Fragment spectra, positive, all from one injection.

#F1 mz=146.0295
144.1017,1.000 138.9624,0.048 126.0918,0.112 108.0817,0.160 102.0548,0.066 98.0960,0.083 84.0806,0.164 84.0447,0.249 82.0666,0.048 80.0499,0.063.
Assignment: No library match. Formula: undetermined. Retention 0.2 min.

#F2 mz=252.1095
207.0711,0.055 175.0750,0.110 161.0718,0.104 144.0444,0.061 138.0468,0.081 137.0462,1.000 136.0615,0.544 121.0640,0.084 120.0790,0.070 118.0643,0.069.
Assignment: [M+H]+ of C10H13N5O3; a weak lead is Deoxyadenosine, Nc1ncnc2c1ncn2C1CC(O)C(CO)O1 or something close to it. A better scan would help confirm this. Retention 0.5 min.
Assigned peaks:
118.0643 = C8H8N+
136.0615 = C5H6N5+
137.0462 = C5H5N4O+
161.0718 = C9H9N2O+
Ranked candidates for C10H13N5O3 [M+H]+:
Deoxyadenosine, Nc1ncnc2c1ncn2C1CC(O)C(CO)O1, p=0.49
cordycepin, Nc1ncnc2c1ncn2C1OC(CO)CC1O, p=0.09
5'-deoxyadenosine, CC1OC(n2cnc3c(N)ncnc32)C(O)C1O, p=0.06
none of these, p=0.36

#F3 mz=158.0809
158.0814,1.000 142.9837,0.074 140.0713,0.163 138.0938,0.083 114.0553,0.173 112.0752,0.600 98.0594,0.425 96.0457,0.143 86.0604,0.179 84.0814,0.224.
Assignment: Ion C7H12NO3+, likely [M+H]+ of C7H11NO3; structure open. Retention 0.5 min.
Assigned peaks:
84.0814 = C5H10N+
86.0604 = C4H8NO+
98.0594 = C5H8NO+
112.0752 = C6H10NO+
114.0553 = C5H8NO2+
140.0713 = C7H10NO2+
158.0814 = precursor
Ranked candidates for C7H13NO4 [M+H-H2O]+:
2-aminoheptanedioic acid, NC(CCCCC(=O)O)C(=O)O, p=0.19
none of these, p=0.81

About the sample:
Organism or sample type: Ceratotherium simum simum
MS platform: maXis
Study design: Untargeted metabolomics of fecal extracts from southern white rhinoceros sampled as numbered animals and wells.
Extract: methanol
Method: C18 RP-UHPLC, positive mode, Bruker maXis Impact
Material: feces
Data set: SD Zoo - TheWilds - Maxis
Accession: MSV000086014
